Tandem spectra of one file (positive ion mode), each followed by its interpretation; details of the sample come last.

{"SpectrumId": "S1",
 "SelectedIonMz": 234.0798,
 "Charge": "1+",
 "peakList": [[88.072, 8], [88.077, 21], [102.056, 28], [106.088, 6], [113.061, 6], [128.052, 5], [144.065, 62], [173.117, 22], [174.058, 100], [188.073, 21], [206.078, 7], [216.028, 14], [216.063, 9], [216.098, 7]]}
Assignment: Losses from the precursor: CH2O2 to 188.073, C2H4O2 to 174.058. Fragments with one fitting formula: 144.065 C6H10NO3+. Candidate ion formulas, none certain: C9H16NO4S+ (38% of fragment height). Retention 123 s.

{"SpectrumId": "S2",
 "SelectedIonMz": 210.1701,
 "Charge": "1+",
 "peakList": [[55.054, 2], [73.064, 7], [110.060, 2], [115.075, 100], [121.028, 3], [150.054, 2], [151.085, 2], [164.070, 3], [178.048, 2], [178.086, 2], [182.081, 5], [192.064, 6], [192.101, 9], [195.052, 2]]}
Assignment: Not annotated. Retention 120 s.

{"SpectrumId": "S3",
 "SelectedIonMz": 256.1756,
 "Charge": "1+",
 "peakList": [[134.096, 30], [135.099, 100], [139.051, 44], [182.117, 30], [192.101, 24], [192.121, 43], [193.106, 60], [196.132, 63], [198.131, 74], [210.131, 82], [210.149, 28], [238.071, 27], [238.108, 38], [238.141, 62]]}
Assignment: Unknown. Retention 133 s.

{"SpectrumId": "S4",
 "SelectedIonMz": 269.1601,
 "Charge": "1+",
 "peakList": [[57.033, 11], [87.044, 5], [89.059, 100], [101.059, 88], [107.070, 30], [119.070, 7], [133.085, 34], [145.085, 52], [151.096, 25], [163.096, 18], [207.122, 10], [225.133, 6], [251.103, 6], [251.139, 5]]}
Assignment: Candidate ion formulas, none certain: C11H25O7+ (81% of fragment height). Top candidate: [M+H]+ of C11H24O7. If C11H25O7+: fragment formulas: 225.133 C9H21O6+, 207.122 C9H19O5+, 163.096 C7H15O4+, 151.096 C6H15O4+, 145.085 C7H13O3+, 133.085 C6H13O3+, 119.070 C5H11O3+, 107.070 C4H11O3+, 101.059 C5H9O2+, 89.059 C4H9O2+, 87.044 C4H7O2+, 57.033 C3H5O+. Retention 115 s.

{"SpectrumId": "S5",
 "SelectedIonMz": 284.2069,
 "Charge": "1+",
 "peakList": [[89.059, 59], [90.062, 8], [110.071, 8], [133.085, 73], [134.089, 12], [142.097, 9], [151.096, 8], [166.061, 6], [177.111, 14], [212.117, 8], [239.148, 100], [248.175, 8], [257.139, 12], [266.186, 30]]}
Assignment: Tentative composition C12H30NO6+. Retention 130 s.
Annotated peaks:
- 239.148 C10H23O6+ loss of C2H7N
- 151.096 C6H15O4+
- 133.085 C6H13O3+
- 89.059 C4H9O2+

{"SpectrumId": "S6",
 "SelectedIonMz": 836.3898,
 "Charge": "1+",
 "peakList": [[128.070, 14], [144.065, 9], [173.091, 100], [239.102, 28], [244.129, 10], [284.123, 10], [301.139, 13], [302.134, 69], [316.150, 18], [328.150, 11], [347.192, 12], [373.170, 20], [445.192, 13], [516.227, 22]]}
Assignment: Likely formula C34H57N7O17 ([M+H]+, ion C34H58N7O17+). Likely class: Carboxylic acids and derivatives. Retention 131 s.
Annotated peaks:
- 445.192 C18H29N4O9+
- 347.192 C14H27N4O6+
- 302.134 C12H20N3O6+
- 301.139 C13H21N2O6+
- 284.123 C12H18N3O5+
- 244.129 C11H14N7+
- 239.102 C11H15N2O4+
- 173.091 C7H13N2O3+
- 144.065 C6H10NO3+
- 128.070 C6H10NO2+

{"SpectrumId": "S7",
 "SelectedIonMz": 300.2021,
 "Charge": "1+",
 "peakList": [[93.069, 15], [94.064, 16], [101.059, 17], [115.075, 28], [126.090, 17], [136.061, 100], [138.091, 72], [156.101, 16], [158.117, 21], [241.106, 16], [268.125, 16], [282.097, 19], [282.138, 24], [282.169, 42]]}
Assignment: Tentative composition C12H30NO7+. Retention 136 s.

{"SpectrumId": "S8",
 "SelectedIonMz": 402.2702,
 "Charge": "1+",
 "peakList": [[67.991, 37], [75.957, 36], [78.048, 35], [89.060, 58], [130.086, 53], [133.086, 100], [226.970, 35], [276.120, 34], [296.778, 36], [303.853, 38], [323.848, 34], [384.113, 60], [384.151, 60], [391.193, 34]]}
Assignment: Tentative composition C17H40NO9+. Retention 163 s.

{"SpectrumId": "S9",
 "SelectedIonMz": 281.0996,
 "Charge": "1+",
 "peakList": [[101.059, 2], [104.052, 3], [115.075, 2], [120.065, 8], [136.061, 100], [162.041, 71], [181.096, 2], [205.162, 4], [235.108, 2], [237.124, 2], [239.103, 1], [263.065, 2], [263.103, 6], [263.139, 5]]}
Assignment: Tentatively 3-hydroxy-2-(7H-purin-6-ylcarbamoylamino)butanoic acid, CC(O)C(NC(=O)Nc1ncnc2nc[nH]c12)C(=O)O (C10H12N6O4, [M+H]+). Retention 126 s.
Annotated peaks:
- 162.041 C6H4N5O+
- 136.061 C5H6N5+
- 120.065 C4H10NO3+
Candidates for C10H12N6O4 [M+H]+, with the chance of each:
- 65% 3-hydroxy-2-(7H-purin-6-ylcarbamoylamino)butanoic acid, CC(O)C(NC(=O)Nc1ncnc2nc[nH]c12)C(=O)O
- 35% something else

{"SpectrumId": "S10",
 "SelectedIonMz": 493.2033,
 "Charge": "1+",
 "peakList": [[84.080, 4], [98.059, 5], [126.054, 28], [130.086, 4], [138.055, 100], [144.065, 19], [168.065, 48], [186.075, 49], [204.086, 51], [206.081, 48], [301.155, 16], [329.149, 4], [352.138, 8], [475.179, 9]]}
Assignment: Likely formula C20H32N2O12 ([M+H]+, ion C20H33N2O12+). This scan alone may not settle the call. Retention 138 s.
Annotated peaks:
- 352.138 C17H22NO7+
- 329.149 C18H21N2O4+
- 206.081 C11H12NO3+
- 204.086 C8H14NO5+
- 186.075 C8H12NO4+
- 168.065 C8H10NO3+
- 144.065 C6H10NO3+
- 138.055 C7H8NO2+
- 126.054 C6H8NO2+
- 98.059 C5H8NO+
- 84.080 C5H10N+

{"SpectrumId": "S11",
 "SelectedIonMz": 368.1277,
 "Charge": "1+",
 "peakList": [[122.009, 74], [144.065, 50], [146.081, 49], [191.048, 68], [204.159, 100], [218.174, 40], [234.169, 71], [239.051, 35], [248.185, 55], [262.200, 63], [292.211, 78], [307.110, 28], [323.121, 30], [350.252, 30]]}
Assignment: The ion is C16H22N3O5S+. This scan alone may not settle the call. Retention 151 s.

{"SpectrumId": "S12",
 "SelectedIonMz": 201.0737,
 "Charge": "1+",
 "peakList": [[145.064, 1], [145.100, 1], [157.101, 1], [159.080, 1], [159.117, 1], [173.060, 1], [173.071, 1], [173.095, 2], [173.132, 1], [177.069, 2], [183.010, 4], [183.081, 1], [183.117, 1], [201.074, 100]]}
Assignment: No annotation. Retention 119 s.

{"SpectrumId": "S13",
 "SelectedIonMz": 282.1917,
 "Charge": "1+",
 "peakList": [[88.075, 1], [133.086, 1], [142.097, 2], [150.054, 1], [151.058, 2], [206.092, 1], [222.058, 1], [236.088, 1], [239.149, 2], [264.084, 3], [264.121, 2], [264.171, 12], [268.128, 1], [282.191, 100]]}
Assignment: Tentative composition C12H28NO6+. Another ion of the same compound would help confirm this. Retention 114 s.

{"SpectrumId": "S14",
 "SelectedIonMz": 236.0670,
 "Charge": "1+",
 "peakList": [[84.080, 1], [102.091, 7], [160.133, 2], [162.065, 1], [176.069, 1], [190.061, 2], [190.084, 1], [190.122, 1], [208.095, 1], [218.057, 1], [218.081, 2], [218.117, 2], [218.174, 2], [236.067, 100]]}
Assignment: Tentative composition C10H10N3O4+. This spectrum alone may not be enough to confirm it. Retention 111 s.

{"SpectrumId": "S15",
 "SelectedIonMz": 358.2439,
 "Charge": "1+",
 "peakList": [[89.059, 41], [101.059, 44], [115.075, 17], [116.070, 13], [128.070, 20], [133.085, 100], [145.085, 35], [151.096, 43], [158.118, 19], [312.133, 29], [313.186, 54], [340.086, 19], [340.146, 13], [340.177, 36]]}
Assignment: Likely formula C15H32O8 ([M+NH4]+, ion C15H36NO8+). This scan alone may not settle the call. Retention 143 s.
Annotated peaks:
- 313.186 C13H29O8+ loss of C2H7N
- 158.118 C8H16NO2+
- 151.096 C6H15O4+
- 145.085 C7H13O3+
- 133.085 C6H13O3+
- 115.075 C6H11O2+
- 101.059 C5H9O2+
- 89.059 C4H9O2+

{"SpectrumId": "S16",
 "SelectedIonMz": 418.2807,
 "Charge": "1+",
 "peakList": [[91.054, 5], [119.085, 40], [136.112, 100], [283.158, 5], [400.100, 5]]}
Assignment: Candidate ion formulas, none certain: C21H40NO7+ (80% of fragment height); C22H44NO2S2+ (80% of fragment height). If C21H40NO7+: peaks explained: 136.112 C9H14N+, 119.085 C9H11+, 91.054 C7H7+. Retention 159 s.

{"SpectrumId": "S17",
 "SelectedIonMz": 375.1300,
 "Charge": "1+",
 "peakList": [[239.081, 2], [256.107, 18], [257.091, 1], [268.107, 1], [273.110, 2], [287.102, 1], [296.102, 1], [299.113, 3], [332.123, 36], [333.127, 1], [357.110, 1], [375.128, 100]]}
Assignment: Likely formula C17H18N4O6 ([M+H]+, ion C17H19N4O6+). Likely class: Indoles and derivatives. Retention 129 s.
Annotated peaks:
- 375.128 C17H19N4O6+ precursor
- 332.123 C16H18N3O5+ loss of HNCO
- 299.113 C15H15N4O3+ loss of C2H4O3
- 256.107 C14H14N3O2+
- 239.081 C14H11N2O2+

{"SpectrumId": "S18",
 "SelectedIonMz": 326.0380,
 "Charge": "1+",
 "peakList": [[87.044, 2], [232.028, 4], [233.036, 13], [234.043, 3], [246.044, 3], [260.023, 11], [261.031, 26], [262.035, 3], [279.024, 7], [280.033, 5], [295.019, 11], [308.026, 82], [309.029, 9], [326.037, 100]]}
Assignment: Likely Urothion, CSc1c(C(O)CO)sc2nc3nc(N)[nH]c(=O)c3nc12 (C11H11N5O3S2, [M+H]+). Likely class: Pteridines and derivatives. Retention 146 s.
Annotated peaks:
- 326.037 C11H12N5O3S2+ precursor
- 308.026 C11H10N5O2S2+ loss of H2O
- 295.019 C10H9N5O2S2+•
- 261.031 C10H7N5O2S+•
- 260.023 C10H6N5O2S+ loss of CH6OS
- 232.028 C9H6N5OS+ loss of C2H6O2S
Candidates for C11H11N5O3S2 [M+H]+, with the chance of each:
- 77% Urothion, CSc1c(C(O)CO)sc2nc3nc(N)[nH]c(=O)c3nc12
- 23% something else

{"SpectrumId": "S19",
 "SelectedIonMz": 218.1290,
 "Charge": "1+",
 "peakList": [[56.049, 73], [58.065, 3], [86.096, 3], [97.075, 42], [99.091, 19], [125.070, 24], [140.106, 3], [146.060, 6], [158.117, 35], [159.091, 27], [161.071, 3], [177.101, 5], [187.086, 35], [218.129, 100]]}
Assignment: Likely Noramidopyrine, CNc1c(C)n(C)n(-c2ccccc2)c1=O (C12H15N3O, [M+H]+). Likely class: Azoles. Retention 134 s.
Annotated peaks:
- 218.129 C12H16N3O+ precursor
- 187.086 C11H11N2O+ loss of CH5N
- 177.101 C10H13N2O+ loss of C2H3N
- 159.091 C10H11N2+ loss of C2H5NO
- 146.060 C9H8NO+ loss of C3H8N2
- 140.106 C8H14NO+ loss of C4H2N2
- 125.070 C6H9N2O+ loss of C6H7N
- 99.091 C5H11N2+
- 97.075 C5H9N2+
- 56.049 C3H6N+
Candidates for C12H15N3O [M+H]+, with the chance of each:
- 80% Noramidopyrine, CNc1c(C)n(C)n(-c2ccccc2)c1=O
- 20% something else

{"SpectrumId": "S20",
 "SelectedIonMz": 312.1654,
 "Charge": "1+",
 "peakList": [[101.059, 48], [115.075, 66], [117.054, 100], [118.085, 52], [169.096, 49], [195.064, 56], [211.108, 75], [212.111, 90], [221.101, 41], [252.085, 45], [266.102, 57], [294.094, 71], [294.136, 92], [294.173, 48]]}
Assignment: Tentative composition C12H26NO8+. This scan alone may not settle the call. Retention 137 s.

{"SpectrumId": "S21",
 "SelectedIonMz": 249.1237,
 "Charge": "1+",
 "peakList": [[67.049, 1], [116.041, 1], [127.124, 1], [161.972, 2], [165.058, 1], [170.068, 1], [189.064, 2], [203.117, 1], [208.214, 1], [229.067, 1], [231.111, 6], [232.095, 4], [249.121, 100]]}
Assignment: Losses from the precursor: H2O to 231.111, CH2O2 to 203.117. Retention 146 s.

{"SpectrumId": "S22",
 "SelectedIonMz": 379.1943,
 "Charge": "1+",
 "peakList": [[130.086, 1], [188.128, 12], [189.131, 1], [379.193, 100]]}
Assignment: The ion is C15H32NaO9+. Another ion of the same compound would help confirm this. Retention 164 s.

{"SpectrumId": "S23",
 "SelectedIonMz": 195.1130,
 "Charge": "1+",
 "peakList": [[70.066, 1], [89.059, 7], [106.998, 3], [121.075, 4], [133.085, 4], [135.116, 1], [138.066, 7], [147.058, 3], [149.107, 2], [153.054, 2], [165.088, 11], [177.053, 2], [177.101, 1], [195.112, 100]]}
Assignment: Likely formula C10H14N2O2 ([M+H]+, ion C10H15N2O2+). Retention 129 s.

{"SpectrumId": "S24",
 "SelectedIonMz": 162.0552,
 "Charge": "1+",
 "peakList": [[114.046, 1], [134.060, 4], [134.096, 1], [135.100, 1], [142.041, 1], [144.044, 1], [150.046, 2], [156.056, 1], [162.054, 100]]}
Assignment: Likely formula C9H7NO2 ([M+H]+, ion C9H8NO2+). Retention 151 s.

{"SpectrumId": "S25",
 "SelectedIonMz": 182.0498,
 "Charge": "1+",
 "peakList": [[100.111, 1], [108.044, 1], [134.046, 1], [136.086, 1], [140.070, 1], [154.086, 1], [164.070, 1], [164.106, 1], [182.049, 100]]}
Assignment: Tentative composition C6H8N5S+. This spectrum alone may not be enough to confirm it. Retention 124 s.

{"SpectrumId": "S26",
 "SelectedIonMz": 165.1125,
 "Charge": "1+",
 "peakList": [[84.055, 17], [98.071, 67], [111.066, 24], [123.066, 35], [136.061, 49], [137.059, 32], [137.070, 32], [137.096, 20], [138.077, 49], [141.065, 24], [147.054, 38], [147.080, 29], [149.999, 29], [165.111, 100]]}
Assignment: The ion is C7H17O4+. This scan alone may not settle the call. Retention 118 s.

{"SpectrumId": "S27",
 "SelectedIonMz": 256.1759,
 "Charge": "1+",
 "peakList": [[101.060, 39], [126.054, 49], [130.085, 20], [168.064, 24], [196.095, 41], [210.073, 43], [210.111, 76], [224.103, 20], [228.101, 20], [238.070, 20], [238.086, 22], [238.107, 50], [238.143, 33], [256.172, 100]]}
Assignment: Tentative composition C10H26NO6+. Another ion of the same compound would help confirm this. Retention 102 s.

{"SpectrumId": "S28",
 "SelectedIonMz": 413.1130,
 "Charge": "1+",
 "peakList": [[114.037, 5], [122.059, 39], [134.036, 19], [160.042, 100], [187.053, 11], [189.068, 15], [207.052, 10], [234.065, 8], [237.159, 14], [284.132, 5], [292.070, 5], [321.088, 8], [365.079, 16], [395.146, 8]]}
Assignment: Candidate ion formulas, none certain: C16H21N4O7S+ (84% of fragment height). Top candidate: [M+H]+ of C16H20N4O7S. If C16H21N4O7S+: fragments: 237.159 C13H21N2O2+, 234.065 C14H8N3O+, 160.042 C6H10NO2S+, 122.059 C7H8NO+, 114.037 C5H8NS+. Retention 125 s.

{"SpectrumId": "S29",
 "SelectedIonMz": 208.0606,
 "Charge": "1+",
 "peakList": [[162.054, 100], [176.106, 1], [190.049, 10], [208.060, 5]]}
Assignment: Likely formula C10H9NO4 ([M+H]+, ion C10H10NO4+). Retention 164 s.
Annotated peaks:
- 208.060 C10H10NO4+ precursor
- 190.049 C10H8NO3+ loss of H2O
- 162.054 C9H8NO2+ loss of CH2O2
Candidates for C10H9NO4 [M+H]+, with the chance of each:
- 16% 6,8-dihydroxy-3,4-dihydroisoquinoline-3-carboxylic acid, O=C(O)C1Cc2cc(O)cc(O)c2C=N1
- 9% JS-1, O=C(O)C1Cc2cc(O)c(O)cc2C=N1
- 4% 2-(1,4-dihydroxyindol-3-yl)acetic acid, O=C(O)Cc1cn(O)c2cccc(O)c12
- 71% something else

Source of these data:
Source given for the study: environmental samples
Mass spectrometer: LTQ Orbitrap Elite
Material: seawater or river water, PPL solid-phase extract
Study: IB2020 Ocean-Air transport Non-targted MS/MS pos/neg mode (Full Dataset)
